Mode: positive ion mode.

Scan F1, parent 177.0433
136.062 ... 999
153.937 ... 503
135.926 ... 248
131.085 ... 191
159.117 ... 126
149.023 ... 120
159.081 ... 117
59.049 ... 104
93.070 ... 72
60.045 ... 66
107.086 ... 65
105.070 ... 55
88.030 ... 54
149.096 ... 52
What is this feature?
Low-mass fragments fit 60.045 C2H6NO+, 59.049 C3H7O+. Eluted at 744 s.

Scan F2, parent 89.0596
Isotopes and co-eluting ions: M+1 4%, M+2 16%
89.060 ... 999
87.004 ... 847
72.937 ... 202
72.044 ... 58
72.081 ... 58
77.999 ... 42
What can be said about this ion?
Composition C4H9O2+; not identified further. Another ion of the same compound would help confirm this. Eluted at 704 s.

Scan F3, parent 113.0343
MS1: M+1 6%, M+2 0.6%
113.034 ... 999 (C4H5N2O2+ precursor)
70.029 ... 287 (C3H4NO+ (loss of HNCO))
96.008 ... 174 (C4H2NO2+ (loss of NH3))
95.024 ... 25 (C4H3N2O+ (loss of H2O))
70.065 ... 12
95.060 ... 8
96.081 ... 7
What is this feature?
Likely Uracil, O=c1cc[nH]c(=O)[nH]1 (C4H4N2O2, [M+H]+). Likely class: Diazines. Eluted at 720 s.
Structure candidates for C4H4N2O2 [M+H]+, most likely first: 80% Uracil, O=c1cc[nH]c(=O)[nH]1; 20% other

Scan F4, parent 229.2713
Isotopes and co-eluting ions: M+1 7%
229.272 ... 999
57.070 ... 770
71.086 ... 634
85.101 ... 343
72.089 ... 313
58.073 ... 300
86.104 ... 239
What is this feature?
Composition C15H34N+; not identified further. Likely class: Organonitrogen compounds. What was isolated is the M+1 isotope of that ion. Eluted at 661 s.

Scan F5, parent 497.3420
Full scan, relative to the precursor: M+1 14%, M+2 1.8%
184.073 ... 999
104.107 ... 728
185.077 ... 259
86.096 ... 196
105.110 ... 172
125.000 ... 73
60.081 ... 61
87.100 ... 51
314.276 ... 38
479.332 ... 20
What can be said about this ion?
Composition C24H51NO7P+; not identified further. Likely class: Glycerophospholipids. What was isolated is the M+1 isotope of that ion. Eluted at 663 s.

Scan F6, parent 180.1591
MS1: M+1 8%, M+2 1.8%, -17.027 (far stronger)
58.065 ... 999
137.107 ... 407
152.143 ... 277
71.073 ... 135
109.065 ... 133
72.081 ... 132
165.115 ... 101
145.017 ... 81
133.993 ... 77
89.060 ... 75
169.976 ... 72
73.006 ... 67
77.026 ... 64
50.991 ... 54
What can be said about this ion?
Unassigned. Eluted at 698 s.

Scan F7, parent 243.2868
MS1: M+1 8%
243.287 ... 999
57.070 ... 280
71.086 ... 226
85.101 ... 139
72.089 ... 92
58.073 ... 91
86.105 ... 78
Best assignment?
Composition C16H36N+; not identified further. Likely class: Organonitrogen compounds. What was isolated is the M+1 isotope of that ion. Eluted at 656 s.

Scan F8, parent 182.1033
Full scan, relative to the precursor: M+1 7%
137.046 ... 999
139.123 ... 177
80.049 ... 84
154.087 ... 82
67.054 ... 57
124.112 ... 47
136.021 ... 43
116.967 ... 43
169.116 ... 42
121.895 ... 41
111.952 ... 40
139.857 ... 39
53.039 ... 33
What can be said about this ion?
Losses from the precursor: C2H7N to 137.046. Low-mass fragments fit 154.087 C8H12NO2+, 137.046 C5H5N4O+. Eluted at 711 s.

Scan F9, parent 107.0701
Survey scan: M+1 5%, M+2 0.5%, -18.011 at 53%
89.060 ... 999 (C4H9O2+ (loss of H2O))
63.044 ... 63 (C2H7O2+ (loss of C2H4O))
107.070 ... 41 (C4H11O3+ precursor)
91.054 ... 31
86.064 ... 26
102.125 ... 25
65.992 ... 25
71.032 ... 24
Which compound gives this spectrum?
Tentatively Diethylene glycol, OCCOCCO or a related isomer (C4H10O3, [M+H]+). Likely class: Organooxygen compounds. Eluted at 672 s.
Structure candidates for C4H10O3 [M+H]+, most likely first: 47% Diethylene glycol, OCCOCCO; 53% other

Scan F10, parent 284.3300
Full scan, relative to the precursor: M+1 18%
284.331 ... 999 (C19H42N+ precursor)
60.081 ... 39 (C3H10N+)
57.070 ... 12 (C4H9+)
Annotation?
Likely formula C19H42N ([M]+, ion C19H42N+). Likely class: Organonitrogen compounds. Eluted at 655 s.
Structure candidates for C19H42N [M]+, most likely first: 17% cetrimonium, CCCCCCCCCCCCCCCC[N+](C)(C)C; 83% other

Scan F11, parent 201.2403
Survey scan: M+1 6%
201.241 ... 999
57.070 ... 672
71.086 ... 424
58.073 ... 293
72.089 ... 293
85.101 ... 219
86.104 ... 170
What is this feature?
Composition C13H30N+; not identified further. Likely class: Organonitrogen compounds. What was isolated is the M+1 isotope of that ion. Eluted at 673 s.

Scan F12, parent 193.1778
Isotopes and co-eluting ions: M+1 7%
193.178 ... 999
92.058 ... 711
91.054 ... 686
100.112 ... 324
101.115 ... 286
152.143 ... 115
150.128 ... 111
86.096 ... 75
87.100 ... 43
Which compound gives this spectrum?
Composition C13H22N+; not identified further. Likely class: Benzene and substituted derivatives. What was isolated is the M+1 isotope of that ion. Eluted at 706 s.

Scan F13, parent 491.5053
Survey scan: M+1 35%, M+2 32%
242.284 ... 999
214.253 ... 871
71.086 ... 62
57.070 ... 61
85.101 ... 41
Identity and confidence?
Low-mass fragments fit 71.086 C5H11+, 57.070 C4H9+. Ranked ion formulas (unconfirmed): C31H63N4+ (score 0.25, explains 100%). Eluted at 654 s.

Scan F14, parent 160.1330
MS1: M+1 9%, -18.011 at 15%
101.060 ... 999 (C5H9O2+ (loss of C3H9N))
160.133 ... 143 (C8H18NO2+ precursor)
57.034 ... 31
60.081 ... 20
Identity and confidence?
[M]+ of C8H18NO2; best candidate, uncertain: Propionylcholine, CCC(=O)OCC[N+](C)(C)C. Eluted at 734 s.
Structure candidates for C8H18NO2 [M]+, most likely first: 62% Propionylcholine, CCC(=O)OCC[N+](C)(C)C; 38% other

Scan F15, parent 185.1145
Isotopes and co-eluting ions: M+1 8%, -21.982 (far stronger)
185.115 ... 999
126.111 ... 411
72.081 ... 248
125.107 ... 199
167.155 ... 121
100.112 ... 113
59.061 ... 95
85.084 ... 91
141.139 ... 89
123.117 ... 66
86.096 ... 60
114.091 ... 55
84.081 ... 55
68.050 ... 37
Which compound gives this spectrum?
Low-mass fragments fit 125.107 C7H13N2+, 114.091 C6H12NO+. Eluted at 728 s.

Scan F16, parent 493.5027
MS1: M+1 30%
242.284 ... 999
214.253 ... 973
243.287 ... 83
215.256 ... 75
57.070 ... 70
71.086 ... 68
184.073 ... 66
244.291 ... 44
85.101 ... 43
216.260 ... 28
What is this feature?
Low-mass fragments fit 71.086 C5H11+, 57.070 C4H9+. Eluted at 657 s.

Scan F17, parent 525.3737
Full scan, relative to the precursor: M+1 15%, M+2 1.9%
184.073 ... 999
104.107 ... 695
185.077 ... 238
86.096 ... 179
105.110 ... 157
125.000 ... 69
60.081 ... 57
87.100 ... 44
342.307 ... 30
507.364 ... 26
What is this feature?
Composition C26H55NO7P+; not identified further. Likely class: Glycerophospholipids. What was isolated is the M+1 isotope of that ion. Eluted at 677 s.

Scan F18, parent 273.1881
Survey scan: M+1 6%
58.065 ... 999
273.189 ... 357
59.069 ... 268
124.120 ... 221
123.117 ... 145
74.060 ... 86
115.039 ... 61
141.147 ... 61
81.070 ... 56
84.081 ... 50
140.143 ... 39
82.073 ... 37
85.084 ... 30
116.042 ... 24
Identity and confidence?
Likely formula C14H25NO4 ([M+H]+, ion C14H26NO4+). Likely class: Fatty Acyls. What was isolated is the M+1 isotope of that ion. Eluted at 702 s.

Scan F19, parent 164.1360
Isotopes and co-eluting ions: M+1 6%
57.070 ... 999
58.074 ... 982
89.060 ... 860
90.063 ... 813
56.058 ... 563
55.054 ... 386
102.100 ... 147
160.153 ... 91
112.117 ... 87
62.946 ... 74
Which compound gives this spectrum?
No annotation. Eluted at 673 s.

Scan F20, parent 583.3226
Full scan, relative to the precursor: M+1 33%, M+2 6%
155.010 ... 999 (C3H8O5P+)
98.984 ... 313 (H4O4P+)
71.085 ... 225 (C5H11+)
57.070 ... 225 (C4H9+)
341.304 ... 173 (C21H41O3+)
95.085 ... 164 (C7H11+)
85.101 ... 156 (C6H13+)
81.070 ... 106 (C6H9+)
109.101 ... 93 (C8H13+)
97.101 ... 85 (C7H13+)
83.085 ... 75 (C6H11+)
67.054 ... 53 (C5H7+)
109.028 ... 50 (C6H5O2+)
69.070 ... 49 (C5H9+)
Best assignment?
A weak lead: LPI 18:0, C27H53O12P, [M+H-H2O]+. Eluted at 700 s.

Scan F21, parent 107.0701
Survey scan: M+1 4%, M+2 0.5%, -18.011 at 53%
89.060 ... 999 (C4H9O2+ (loss of H2O))
63.044 ... 62 (C2H7O2+ (loss of C2H4O))
107.070 ... 34 (C4H11O3+ precursor)
65.906 ... 28
57.051 ... 23
79.054 ... 22
68.046 ... 20
Best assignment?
Tentatively Diethylene glycol, OCCOCCO or a related isomer (C4H10O3, [M+H]+). Likely class: Organooxygen compounds. Eluted at 701 s.
Structure candidates for C4H10O3 [M+H]+, most likely first: 47% Diethylene glycol, OCCOCCO; 53% other

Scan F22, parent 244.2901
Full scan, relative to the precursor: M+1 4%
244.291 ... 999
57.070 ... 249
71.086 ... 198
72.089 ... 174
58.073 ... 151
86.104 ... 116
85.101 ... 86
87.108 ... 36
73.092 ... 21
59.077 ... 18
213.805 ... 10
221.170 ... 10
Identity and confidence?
Best ion formula, uncertain: C16H36N+. Likely class: Organonitrogen compounds. What was isolated is the M+2 isotope of that ion. Eluted at 652 s.

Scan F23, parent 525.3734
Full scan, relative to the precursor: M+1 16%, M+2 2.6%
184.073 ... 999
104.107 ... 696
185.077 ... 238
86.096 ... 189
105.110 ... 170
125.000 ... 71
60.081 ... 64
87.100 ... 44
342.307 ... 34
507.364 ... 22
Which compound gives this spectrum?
Composition C26H55NO7P+; not identified further. Likely class: Glycerophospholipids. What was isolated is the M+1 isotope of that ion. Eluted at 654 s.

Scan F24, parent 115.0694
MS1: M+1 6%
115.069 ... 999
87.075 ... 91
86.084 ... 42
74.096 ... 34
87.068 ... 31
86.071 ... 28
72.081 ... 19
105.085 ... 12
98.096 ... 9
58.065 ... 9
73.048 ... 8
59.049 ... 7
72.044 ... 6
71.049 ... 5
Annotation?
Composition C4H8N3O+; not identified further. What was isolated is the M+1 isotope of that ion. Eluted at 742 s.

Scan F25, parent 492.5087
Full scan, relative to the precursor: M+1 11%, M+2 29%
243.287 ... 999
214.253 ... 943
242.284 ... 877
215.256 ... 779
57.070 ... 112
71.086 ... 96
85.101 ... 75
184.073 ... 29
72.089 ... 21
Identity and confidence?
Low-mass fragments fit 85.101 C6H13+, 71.086 C5H11+, 57.070 C4H9+. Eluted at 655 s.

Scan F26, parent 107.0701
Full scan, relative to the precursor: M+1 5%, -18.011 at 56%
89.060 ... 999 (C4H9O2+ (loss of H2O))
63.044 ... 57 (C2H7O2+ (loss of C2H4O))
91.054 ... 32
72.073 ... 24
Best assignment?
Tentatively Diethylene glycol, OCCOCCO or a related isomer (C4H10O3, [M+H]+). Likely class: Organooxygen compounds. Eluted at 744 s.
Structure candidates for C4H10O3 [M+H]+, most likely first: 47% Diethylene glycol, OCCOCCO; 53% other

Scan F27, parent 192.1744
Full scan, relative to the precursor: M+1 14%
91.054 ... 999 (C7H7+ benzyl/tropylium)
192.175 ... 766 (C13H22N+ precursor)
100.112 ... 446 (C6H14N+ (loss of C7H8))
86.096 ... 87 (C5H12N+)
101.120 ... 30
Best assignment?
Likely Benzyl-triethylammonium, CC[N+](CC)(CC)Cc1ccccc1 (C13H22N, [M]+). Likely class: Benzene and substituted derivatives. Eluted at 703 s.
Structure candidates for C13H22N [M]+, most likely first: 74% Benzyl-triethylammonium, CC[N+](CC)(CC)Cc1ccccc1; 26% other

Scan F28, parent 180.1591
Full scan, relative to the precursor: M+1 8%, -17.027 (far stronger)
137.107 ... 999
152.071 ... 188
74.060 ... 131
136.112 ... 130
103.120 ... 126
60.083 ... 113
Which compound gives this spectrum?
Not annotated. Eluted at 742 s.

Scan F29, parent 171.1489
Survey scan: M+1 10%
171.149 ... 999 (C9H19N2O+ precursor)
89.071 ... 781 (C3H9N2O+ (loss of C6H10))
72.044 ... 555 (C3H6NO+ (loss of C6H13N))
153.074 ... 221
112.095 ... 171
83.085 ... 164 (C6H11+ (loss of C3H8N2O))
111.092 ... 63 (C6H11N2+ (loss of C3H8O))
72.081 ... 62 (C4H10N+ (loss of C5H9NO))
58.065 ... 49 (C3H8N+)
55.055 ... 48 (C4H7+)
135.063 ... 44
147.945 ... 32
70.065 ... 28
126.128 ... 28
Annotation?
Likely formula C9H18N2O ([M+H]+, ion C9H19N2O+). Eluted at 695 s.
Structure candidates for C9H18N2O [M+H]+, most likely first: 27% 3-Cyclohexyl-1,1-dimethylurea, CN(C)C(=O)NC1CCCCC1; 73% other

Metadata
Species: Mus musculus
Mass spectrometer: Thermo Exactive Plus Orbitrap
Genotype: wild type
Material: bone marrow-derived macrophages
Treatment: cystine starvation
Time: 9 h
Method: HILIC, positive mode
Run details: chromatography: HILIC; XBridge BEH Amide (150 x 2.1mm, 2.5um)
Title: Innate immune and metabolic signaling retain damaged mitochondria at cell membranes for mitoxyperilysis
